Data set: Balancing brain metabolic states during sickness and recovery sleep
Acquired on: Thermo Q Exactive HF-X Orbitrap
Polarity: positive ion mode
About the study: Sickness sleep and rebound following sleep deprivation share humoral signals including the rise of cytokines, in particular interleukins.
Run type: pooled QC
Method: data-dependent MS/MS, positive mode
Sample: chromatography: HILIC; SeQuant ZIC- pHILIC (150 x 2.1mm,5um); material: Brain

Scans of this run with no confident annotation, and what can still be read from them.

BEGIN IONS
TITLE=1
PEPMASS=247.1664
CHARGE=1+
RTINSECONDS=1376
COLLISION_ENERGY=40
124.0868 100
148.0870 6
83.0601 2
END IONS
Tentative composition C12H19N6+.
Annotated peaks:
124.0868: C6H10N3+
148.0870: C8H10N3+ (loss of C4H9N3)

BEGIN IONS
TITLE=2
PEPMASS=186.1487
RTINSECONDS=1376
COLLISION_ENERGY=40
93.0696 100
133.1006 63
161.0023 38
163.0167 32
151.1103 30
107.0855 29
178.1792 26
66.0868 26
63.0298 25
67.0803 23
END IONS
Ion formula C10H20NO2+; adduct and structure open. This ion alone may not settle the call.

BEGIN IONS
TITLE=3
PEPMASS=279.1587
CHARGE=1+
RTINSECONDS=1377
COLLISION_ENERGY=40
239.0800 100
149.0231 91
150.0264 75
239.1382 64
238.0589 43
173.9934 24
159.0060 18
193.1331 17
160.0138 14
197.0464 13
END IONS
Tentative composition C16H23O4+. Much of the strong signal is not assigned to this ion.

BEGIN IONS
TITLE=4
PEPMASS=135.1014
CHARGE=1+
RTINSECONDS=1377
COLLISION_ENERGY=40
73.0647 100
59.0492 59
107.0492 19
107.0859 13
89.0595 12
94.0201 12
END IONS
Tentatively 2-(2-Ethoxyethoxy)ethanol, CCOCCOCCO or a related isomer (C6H14O3, [M+H]+). Likely class: Organooxygen compounds.
Annotated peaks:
59.0492: C3H7O+ (loss of C3H8O2)
73.0647: C4H9O+ (loss of C2H6O2)
89.0595: C4H9O2+ (loss of C2H6O)
Possible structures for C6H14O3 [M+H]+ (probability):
2-(2-Ethoxyethoxy)ethanol, CCOCCOCCO: 0.45
other: 0.55

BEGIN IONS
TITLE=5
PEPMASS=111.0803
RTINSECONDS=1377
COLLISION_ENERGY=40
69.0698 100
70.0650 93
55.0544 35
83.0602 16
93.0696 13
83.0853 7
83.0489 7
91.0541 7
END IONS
Neutral losses: C2H2O to 69.0698. Small ions: 93.0696 C7H9+, 83.0853 C6H11+, 83.0602 C4H7N2+, 83.0489 C5H7O+, 70.0650 C4H8N+, 69.0698 C5H9+, 55.0544 C4H7+. Commonly read as 70.0650 (proline immonium), though other structures fit. The spectrum may be mixed.

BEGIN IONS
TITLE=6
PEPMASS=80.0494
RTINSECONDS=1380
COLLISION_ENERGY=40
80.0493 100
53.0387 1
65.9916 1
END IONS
Ion formula C5H6N+; adduct and structure open. This scan alone may not settle the call.
Annotated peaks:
53.0387: C4H5+ (loss of HCN)
80.0493: precursor

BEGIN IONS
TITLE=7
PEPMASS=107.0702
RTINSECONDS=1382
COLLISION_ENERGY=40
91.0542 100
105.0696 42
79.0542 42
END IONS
Ion C4H11O3+, likely [M+H]+ of C4H10O3; structure open. Much of the strong signal is not assigned to this ion.

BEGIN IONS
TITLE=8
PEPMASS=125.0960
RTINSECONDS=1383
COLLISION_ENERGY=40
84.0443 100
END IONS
Tentative composition C8H13O+. The spectrum may be mixed.

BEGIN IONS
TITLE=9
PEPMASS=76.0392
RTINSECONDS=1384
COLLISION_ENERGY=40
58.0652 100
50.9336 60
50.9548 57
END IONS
Ion formula C2H6NO2+; adduct and structure open. Much of the strong signal is not assigned to this ion.

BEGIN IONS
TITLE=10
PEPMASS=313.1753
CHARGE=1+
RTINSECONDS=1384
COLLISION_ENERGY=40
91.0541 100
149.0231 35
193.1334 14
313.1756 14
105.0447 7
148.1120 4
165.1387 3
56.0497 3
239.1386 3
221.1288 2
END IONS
Candidate ion formulas, none certain: C15H25N2O5+ (score 0.95, explains 91%). If right, neutral C15H24N2O5, [M+H]+. If C15H25N2O5+: fragments: 193.1334 C11H17N2O+, 149.0231 C8H5O3+, 105.0447 C6H5N2+, 91.0541 C7H7+. The spectrum may be mixed.

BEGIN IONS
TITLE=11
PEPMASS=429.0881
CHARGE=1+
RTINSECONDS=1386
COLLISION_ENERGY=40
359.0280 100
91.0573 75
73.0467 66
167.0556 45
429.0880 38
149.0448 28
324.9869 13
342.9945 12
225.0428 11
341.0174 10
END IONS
Likely siloxane background ion.

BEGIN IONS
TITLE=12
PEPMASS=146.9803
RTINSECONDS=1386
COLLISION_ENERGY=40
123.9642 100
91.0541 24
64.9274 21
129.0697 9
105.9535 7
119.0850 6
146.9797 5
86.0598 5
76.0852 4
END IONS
Unassigned. The spectrum may be mixed.

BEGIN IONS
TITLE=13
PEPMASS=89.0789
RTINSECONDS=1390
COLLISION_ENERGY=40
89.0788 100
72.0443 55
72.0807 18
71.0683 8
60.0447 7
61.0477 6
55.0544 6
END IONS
Neutral losses: H2O to 71.0683, C2H4 to 61.0477.

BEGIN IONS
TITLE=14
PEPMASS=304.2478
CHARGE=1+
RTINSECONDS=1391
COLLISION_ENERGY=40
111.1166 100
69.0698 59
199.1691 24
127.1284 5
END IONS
[M+NH4]+ of C16H30O4; probably 2,2,4-Trimethyl-1,3-pentadienol diisobutyrate, CC(C)C(=O)OCC(C)(C)C(OC(=O)C(C)C)C(C)C or a near isomer. Likely class: Carboxylic acids and derivatives.
Annotated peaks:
69.0698: C5H9+
111.1166: C8H15+
199.1691: C12H23O2+
Possible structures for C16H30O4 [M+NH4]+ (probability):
2,2,4-Trimethyl-1,3-pentadienol diisobutyrate, CC(C)C(=O)OCC(C)(C)C(OC(=O)C(C)C)C(C)C: 0.45
other: 0.55

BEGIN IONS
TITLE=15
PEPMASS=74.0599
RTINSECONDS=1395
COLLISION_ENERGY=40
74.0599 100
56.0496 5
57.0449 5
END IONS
Ion C3H8NO+, likely [M+H]+ of C3H7NO; structure open.
Annotated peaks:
56.0496: C3H6N+ (loss of H2O)
74.0599: precursor
Possible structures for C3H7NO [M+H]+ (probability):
N-Methylacetamide, CNC(C)=O: 0.09
Dimethylformamide, CN(C)C=O: 0.08
Oxazolidine, C1COCN1: 0.05
Acetone oxime, CC(C)=NO: 0.05
Propanamide, CCC(N)=O: 0.04
other: 0.69

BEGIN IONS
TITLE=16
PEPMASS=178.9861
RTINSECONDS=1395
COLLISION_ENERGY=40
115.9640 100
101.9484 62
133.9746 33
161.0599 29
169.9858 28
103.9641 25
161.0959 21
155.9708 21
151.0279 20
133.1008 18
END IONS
Likely inorganic or metal-containing ion.

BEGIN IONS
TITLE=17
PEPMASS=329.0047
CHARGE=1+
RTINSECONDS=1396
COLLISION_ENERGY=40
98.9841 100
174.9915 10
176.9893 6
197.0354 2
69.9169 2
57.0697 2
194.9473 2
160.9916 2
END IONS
Candidate ion formulas, none certain: C6H11N4O8P2+ (score 0.86, explains 88%); C7H11ClN4O7P+ (score 0.14, explains 88%). If right, neutral C6H10N4O8P2, [M+H]+. If C6H11N4O8P2+: assigned ions: 174.9915 C2H9O5P2+, 98.9841 H4O4P+.

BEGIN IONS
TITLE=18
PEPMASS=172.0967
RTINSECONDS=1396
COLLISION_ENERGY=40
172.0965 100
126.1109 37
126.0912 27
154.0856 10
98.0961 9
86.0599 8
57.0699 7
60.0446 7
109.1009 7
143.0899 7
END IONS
Ion formula C8H14NO3+; adduct and structure open. The spectrum may be mixed.
Annotated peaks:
57.0699: C4H9+
60.0446: C2H6NO+
86.0599: C4H8NO+ (loss of C4H6O2)
98.0961: C6H12N+ (loss of C2H2O3)
126.0912: C7H12NO+ (loss of CH2O2)
154.0856: C8H12NO2+ (loss of H2O)
172.0965: precursor

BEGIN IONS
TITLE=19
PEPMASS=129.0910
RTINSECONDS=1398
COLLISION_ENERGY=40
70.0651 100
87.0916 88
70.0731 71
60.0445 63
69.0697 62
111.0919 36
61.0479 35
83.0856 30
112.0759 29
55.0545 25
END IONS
Neutral losses: C2H4O2 to 69.0697. Small ions: 87.0916 C4H11N2+, 83.0856 C6H11+, 70.0651 C4H8N+, 69.0697 C5H9+, 60.0445 C2H6NO+, 55.0545 C4H7+. Commonly read as 70.0651 (proline immonium), though other structures fit. The spectrum may be mixed.

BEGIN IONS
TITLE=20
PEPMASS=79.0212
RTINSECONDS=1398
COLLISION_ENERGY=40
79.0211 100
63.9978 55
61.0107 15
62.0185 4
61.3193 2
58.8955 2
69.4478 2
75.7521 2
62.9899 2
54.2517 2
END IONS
[M+H]+ of C2H6OS; probably Dimethyl sulfoxide, C[S+](C)[O-] or a near isomer.
Annotated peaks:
61.0107: C2H5S+ (loss of H2O)
79.0211: precursor
Possible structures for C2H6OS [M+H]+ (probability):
Dimethyl sulfoxide, C[S+](C)[O-]: 0.45
other: 0.55

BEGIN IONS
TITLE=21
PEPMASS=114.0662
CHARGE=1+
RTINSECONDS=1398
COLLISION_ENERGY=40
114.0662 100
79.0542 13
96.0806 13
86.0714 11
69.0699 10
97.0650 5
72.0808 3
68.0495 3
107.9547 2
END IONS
Ion C4H8N3O+, likely [M+H]+ of C4H7N3O; structure open. The spectrum may be mixed.

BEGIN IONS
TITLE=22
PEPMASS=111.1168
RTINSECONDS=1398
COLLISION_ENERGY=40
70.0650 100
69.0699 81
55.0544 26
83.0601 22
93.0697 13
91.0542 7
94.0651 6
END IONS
Neutral losses: C3H6 to 69.0699. Small ions: 69.0699 C5H9+, 55.0544 C4H7+. The spectrum may be mixed.

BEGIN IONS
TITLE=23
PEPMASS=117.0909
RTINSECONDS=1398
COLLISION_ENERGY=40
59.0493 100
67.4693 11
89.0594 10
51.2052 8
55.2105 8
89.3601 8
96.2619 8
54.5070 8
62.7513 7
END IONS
Ion formula C6H13O2+; adduct and structure open.
Annotated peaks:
59.0493: C3H7O+ (loss of C3H6O)
89.0594: C4H9O2+ (loss of C2H4)

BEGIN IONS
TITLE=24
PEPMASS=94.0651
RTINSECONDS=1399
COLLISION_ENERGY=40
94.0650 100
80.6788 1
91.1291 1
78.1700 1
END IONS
Tentative composition C6H8N+. Possibly formed in the source.

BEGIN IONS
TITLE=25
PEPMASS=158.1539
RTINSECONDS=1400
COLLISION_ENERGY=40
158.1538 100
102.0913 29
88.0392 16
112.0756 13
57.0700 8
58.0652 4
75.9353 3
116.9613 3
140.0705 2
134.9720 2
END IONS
Tentative composition C9H20NO+.
Annotated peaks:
57.0700: C4H9+
58.0652: C3H8N+
102.0913: C5H12NO+ (loss of C4H8)
158.1538: precursor

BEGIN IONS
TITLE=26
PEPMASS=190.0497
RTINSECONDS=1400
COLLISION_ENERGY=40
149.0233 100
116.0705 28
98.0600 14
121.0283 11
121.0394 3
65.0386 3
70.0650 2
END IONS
Tentative composition C10H8NO3+. The spectrum may be mixed.
Annotated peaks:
121.0283: C7H5O2+ (loss of C3H3NO)
149.0233: C8H5O3+ (loss of C2H3N)

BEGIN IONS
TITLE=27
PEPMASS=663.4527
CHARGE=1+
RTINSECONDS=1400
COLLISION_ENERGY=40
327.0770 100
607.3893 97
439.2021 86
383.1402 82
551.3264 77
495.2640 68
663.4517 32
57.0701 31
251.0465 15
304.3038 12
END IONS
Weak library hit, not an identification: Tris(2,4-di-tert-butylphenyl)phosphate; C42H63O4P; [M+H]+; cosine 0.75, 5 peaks. Candidate ion formulas, none certain: C42H64O4P+ (score 0.79, explains 88%). If right, neutral C42H63O4P, [M+H]+. If C42H64O4P+: main product ions: 607.3893 C38H56O4P+, 551.3264 C34H48O4P+, 495.2640 C30H40O4P+, 439.2021 C26H32O4P+, 383.1402 C22H24O4P+, 327.0770 C18H16O4P+, 251.0465 C12H12O4P+, 57.0701 C4H9+. Neutral losses: C4H8 to 607.3893.

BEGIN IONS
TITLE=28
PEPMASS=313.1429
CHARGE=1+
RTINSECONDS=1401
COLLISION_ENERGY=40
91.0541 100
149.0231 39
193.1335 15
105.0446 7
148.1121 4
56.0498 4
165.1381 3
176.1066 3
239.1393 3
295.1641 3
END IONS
Small ions: 105.0446 C6H5N2+, 91.0541 C7H7+. Commonly read as 91.0541 (benzyl or tropylium), though other structures fit.

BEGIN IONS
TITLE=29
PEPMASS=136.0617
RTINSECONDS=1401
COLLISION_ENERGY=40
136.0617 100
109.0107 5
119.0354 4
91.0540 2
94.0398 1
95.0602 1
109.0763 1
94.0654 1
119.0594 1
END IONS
Ion formula C5H6N5+; adduct and structure open. The spectrum may be mixed.

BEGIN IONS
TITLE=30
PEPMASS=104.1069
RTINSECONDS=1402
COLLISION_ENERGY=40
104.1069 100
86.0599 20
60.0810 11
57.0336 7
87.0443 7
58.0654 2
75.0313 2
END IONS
Ion formula C5H14NO+; adduct and structure open. The spectrum may be mixed.

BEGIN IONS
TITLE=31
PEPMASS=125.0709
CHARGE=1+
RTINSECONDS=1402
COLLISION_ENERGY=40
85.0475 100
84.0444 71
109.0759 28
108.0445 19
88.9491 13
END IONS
Ion formula C6H9N2O+; adduct and structure open.

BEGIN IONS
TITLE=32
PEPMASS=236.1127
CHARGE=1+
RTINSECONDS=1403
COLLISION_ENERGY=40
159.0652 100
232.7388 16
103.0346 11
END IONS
Tentatively triacetin, CC(=O)OCC(COC(C)=O)OC(C)=O or a related isomer (C9H14O6, [M+NH4]+).
Annotated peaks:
159.0652: C7H11O4+ (loss of C2H7NO2)
Possible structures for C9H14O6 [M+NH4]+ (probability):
triacetin, CC(=O)OCC(COC(C)=O)OC(C)=O: 0.41
other: 0.59

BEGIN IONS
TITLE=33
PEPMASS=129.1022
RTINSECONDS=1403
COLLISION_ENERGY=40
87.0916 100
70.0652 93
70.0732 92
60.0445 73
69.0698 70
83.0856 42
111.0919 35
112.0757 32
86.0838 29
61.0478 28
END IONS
Neutral losses: NH3 to 112.0757, H2O to 111.0919, C2H2O to 87.0916. Small ions: 112.0757 C6H10NO+, 111.0919 C6H11N2+, 87.0916 C4H11N2+, 83.0856 C6H11+, 70.0652 C4H8N+, 69.0698 C5H9+, 60.0445 C2H6NO+. Commonly read as 70.0652 (proline immonium), though other structures fit. The spectrum may be mixed.

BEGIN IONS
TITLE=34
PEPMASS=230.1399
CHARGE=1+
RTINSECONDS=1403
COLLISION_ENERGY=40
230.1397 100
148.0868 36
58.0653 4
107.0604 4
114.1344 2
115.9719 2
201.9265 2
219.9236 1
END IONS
Tentative composition C12H16N5+.
Annotated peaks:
58.0653: C3H8N+
107.0604: C6H7N2+
148.0868: C8H10N3+ (loss of C4H6N2)
230.1397: precursor
